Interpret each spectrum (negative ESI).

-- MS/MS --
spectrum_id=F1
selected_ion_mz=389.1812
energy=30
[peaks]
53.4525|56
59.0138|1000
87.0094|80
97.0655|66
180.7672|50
Ion formula C18H29O9-; adduct and structure open. (p = 0.98) The spectrum may be mixed. Retention time: 739 s.
Fragment ions: 97.0655: C6H9O-; 87.0094: C3H3O3-; 59.0138: C2H3O2-

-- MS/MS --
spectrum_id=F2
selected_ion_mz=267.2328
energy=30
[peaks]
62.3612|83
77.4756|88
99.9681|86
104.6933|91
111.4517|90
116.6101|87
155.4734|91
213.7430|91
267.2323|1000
Ion formula C17H31O2-; adduct and structure open. This scan alone may not settle the call. Retention time: 739 s.

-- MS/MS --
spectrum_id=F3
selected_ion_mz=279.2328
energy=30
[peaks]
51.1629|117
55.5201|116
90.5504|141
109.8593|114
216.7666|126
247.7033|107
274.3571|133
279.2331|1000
Ion formula C18H31O2-; adduct and structure open. Another ion of the same compound would help confirm this. Retention time: 739 s.

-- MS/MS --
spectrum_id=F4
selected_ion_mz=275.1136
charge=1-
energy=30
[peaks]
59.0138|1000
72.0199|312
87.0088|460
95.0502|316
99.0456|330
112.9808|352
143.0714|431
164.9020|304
Tentative composition C12H19O7-. (p = 0.62) The spectrum may be mixed. Retention time: 739 s.
Fragment ions: 143.0714: C7H11O3-; 99.0456: C5H7O2-; 95.0502: C6H7O-; 87.0088: C3H3O3-; 59.0138: C2H3O2-

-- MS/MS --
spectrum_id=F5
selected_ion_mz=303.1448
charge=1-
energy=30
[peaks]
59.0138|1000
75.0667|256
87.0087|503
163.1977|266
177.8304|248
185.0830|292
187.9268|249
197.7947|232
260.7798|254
Ion formula C14H23O7-; adduct and structure open. This scan alone may not settle the call. The spectrum may be mixed. Retention time: 739 s.

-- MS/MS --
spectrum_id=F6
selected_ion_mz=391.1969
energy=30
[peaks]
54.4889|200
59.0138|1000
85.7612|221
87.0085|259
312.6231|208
Tentative composition C18H31O9-. (p = 0.83) The spectrum may be mixed. Retention time: 739 s.
Fragment ions: 87.0085: C3H3O3-; 59.0138: C2H3O2-

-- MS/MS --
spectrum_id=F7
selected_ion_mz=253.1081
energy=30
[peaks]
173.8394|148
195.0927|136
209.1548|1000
Tentative composition C13H17O5-. Another ion of the same compound would help confirm this. The spectrum may be mixed. Retention time: 740 s.

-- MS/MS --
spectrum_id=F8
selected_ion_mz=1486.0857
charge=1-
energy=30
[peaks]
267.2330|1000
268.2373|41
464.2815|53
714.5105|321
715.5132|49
Tentative composition C82H155N2O16P2-. Another ion of the same compound would help confirm this. (p = 0.50). Retention time: 740 s.
Fragment ions: 464.2815: C29H38NO4-; 267.2330: C17H31O2-

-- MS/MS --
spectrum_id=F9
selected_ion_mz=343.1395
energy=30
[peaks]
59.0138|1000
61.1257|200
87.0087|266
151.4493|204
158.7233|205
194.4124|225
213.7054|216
Ion formula C16H23O8-; adduct and structure open. (p = 0.98) The spectrum may be mixed. Retention time: 740 s.
Fragment ions: 87.0087: C3H3O3-; 59.0138: C2H3O2-

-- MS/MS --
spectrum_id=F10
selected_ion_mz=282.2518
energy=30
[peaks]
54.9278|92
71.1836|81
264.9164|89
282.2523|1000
Tentative composition C18H33O2-. The selected precursor is its M+1 isotope peak. Retention time: 740 s.

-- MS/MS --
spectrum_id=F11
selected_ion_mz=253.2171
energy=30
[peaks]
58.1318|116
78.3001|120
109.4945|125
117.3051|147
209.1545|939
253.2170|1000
Ion formula C16H29O2-; adduct and structure open. This scan alone may not settle the call. (p = 0.98) The spectrum may be mixed. Retention time: 741 s.
Fragment ions: 253.2170: C16H29O2- precursor; 209.1545: C13H21O2- (C3H8 lost)

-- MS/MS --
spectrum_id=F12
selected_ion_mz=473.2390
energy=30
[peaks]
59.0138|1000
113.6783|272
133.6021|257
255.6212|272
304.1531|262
Tentative composition C23H37O10-. This scan alone may not settle the call. (p = 0.69) The spectrum may be mixed. Retention time: 741 s.
Fragment ions: 59.0138: C2H3O2-

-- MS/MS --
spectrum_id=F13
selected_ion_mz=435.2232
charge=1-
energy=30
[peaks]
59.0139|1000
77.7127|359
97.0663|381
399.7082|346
Tentative composition C20H35O10-. This scan alone may not settle the call. (p = 0.83). Retention time: 741 s.
Fragment ions: 97.0663: C6H9O-; 59.0139: C2H3O2-

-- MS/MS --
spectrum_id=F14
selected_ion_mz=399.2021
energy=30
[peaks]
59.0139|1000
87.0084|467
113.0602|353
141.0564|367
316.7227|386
Tentative composition C20H31O8-. (p = 0.86) The spectrum may be mixed. Retention time: 741 s.
Fragment ions: 141.0564: C7H9O3-; 113.0602: C6H9O2-; 87.0084: C3H3O3-; 59.0139: C2H3O2-

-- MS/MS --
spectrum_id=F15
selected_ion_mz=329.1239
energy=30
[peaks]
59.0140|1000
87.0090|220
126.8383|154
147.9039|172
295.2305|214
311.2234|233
Tentative composition C15H21O8-. (p = 0.69) The spectrum may be mixed. Retention time: 741 s.
Fragment ions: 87.0090: C3H3O3-; 59.0140: C2H3O2-

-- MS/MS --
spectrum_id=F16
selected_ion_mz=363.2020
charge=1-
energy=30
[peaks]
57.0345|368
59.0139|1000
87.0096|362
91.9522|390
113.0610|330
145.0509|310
Tentative composition C17H31O8-. (p = 0.83). Retention time: 741 s.
Fragment ions: 145.0509: C6H9O4-; 113.0610: C6H9O2-; 87.0096: C3H3O3-; 59.0139: C2H3O2-; 57.0345: C3H5O-

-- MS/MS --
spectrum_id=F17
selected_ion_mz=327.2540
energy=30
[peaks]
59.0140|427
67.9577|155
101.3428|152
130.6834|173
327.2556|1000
Ion formula C19H35O4-; adduct and structure open. This scan alone may not settle the call. The spectrum may be mixed. Retention time: 741 s.

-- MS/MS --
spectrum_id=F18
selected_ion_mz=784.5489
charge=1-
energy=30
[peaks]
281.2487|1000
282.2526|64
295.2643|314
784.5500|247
Tentative composition C43H79NO9P-. (p = 0.66). Retention time: 742 s.
Candidates for C43H80NO9P [M-H]-, with the chance of each: CCCCCCCCC=CCCCCCCCC(=O)OCC(COP(=O)(O)OCCNC(C)=O)OC(=O)CCCCCCCC=CCCCCCCCC 0.07; CCCCCCCCC=CCCCCCCCC(=O)OCC(COP(=O)(O)OCC(N)C(C)=O)OC(=O)CCCCCCCC=CCCCCCCCC 0.03; CCCCCCC=CCCCCCCCCCC(=O)OCC(COP(=O)(O)OCCNC(=O)CCCCCCCC=CCCCCCCCC)OC(C)=O 0.03; other 0.87
Fragment ions: 784.5500: C43H79NO9P- precursor; 295.2643: C19H35O2-; 281.2487: C18H33O2-

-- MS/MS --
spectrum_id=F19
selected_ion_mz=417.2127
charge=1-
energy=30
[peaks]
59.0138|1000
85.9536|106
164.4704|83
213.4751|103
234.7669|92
Ion formula C20H33O9-; adduct and structure open. This scan alone may not settle the call. (p = 0.95) The spectrum may be mixed. Retention time: 742 s.
Fragment ions: 59.0138: C2H3O2-

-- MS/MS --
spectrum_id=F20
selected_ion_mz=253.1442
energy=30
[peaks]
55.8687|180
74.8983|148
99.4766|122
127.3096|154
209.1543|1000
C14H21O4-; most likely C14H22O4 as [M-H]-. No structure assigned. This scan alone may not settle the call. (p = 0.73) The spectrum may be mixed. Retention time: 742 s.
Candidates for C14H22O4 [M-H]-, with the chance of each: C=C1C(=O)OC(CCCCCCCC)C1C(=O)O 0.23; 4-methyl-2-octyl-5-oxo-2H-furan-3-carboxylic acid, CCCCCCCCC1OC(=O)C(C)=C1C(=O)O 0.03; other 0.74
Fragment ions: 209.1543: C13H21O2- (CO2 lost)

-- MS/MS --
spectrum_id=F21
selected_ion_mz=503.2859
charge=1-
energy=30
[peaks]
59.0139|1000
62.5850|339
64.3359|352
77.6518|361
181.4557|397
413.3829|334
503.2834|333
Tentative composition C25H43O10-. Another ion of the same compound would help confirm this. Much of the strong signal is not assigned to this ion. The spectrum may be mixed. Retention time: 743 s.

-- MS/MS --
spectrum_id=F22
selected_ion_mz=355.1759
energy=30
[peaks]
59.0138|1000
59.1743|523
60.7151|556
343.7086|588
Ion formula C18H27O7-; adduct and structure open. Another ion of the same compound would help confirm this. The spectrum may be mixed. Retention time: 743 s.

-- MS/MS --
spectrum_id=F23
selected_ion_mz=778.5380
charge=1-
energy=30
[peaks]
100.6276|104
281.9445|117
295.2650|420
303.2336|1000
C44H77NO8P-; most likely C44H78NO8P as [M-H]-. No structure assigned. Class: Glycerophospholipids. (p = 0.73). Retention time: 743 s.
Fragment ions: 303.2336: C20H31O2-; 295.2650: C19H35O2-

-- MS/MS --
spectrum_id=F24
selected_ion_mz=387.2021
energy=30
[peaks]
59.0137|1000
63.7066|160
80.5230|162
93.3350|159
Ion formula C19H31O8-; adduct and structure open. This scan alone may not settle the call. (p = 0.93) The spectrum may be mixed. Retention time: 743 s.
Fragment ions: 59.0137: C2H3O2-

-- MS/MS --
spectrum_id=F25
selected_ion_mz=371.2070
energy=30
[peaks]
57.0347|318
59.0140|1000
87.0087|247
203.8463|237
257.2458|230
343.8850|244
Tentative composition C19H31O7-. (p = 0.90) The spectrum may be mixed. Retention time: 744 s.
Fragment ions: 87.0087: C3H3O3-; 59.0140: C2H3O2-; 57.0347: C3H5O-

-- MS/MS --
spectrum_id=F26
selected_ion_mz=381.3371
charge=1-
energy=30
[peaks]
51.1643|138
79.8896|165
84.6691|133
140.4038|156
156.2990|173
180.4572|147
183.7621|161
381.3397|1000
Tentative composition C24H45O3-. This scan alone may not settle the call. Much of the strong signal is not assigned to this ion. The spectrum may be mixed. Retention time: 744 s.

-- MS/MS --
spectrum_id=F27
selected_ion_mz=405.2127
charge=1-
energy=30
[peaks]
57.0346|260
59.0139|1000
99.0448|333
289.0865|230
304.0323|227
Tentative composition C19H33O9-. (p = 0.71) The spectrum may be mixed. Retention time: 744 s.
Fragment ions: 99.0448: C5H7O2-; 59.0139: C2H3O2-; 57.0346: C3H5O-

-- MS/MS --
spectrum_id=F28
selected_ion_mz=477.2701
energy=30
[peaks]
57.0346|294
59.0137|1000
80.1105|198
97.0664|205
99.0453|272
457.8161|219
Tentative composition C23H41O10-. Another ion of the same compound would help confirm this. (p = 0.82) The spectrum may be mixed. Retention time: 744 s.
Fragment ions: 99.0453: C5H7O2-; 97.0664: C6H9O-; 59.0137: C2H3O2-; 57.0346: C3H5O-

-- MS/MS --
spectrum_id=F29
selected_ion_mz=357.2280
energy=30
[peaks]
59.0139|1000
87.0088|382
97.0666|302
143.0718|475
Tentative composition C19H33O6-. (p = 0.64) The spectrum may be mixed. Retention time: 744 s.
Fragment ions: 143.0718: C7H11O3-; 97.0666: C6H9O-; 87.0088: C3H3O3-; 59.0139: C2H3O2-

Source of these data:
Instrument: Thermo Orbitrap ID-X Tribrid
Study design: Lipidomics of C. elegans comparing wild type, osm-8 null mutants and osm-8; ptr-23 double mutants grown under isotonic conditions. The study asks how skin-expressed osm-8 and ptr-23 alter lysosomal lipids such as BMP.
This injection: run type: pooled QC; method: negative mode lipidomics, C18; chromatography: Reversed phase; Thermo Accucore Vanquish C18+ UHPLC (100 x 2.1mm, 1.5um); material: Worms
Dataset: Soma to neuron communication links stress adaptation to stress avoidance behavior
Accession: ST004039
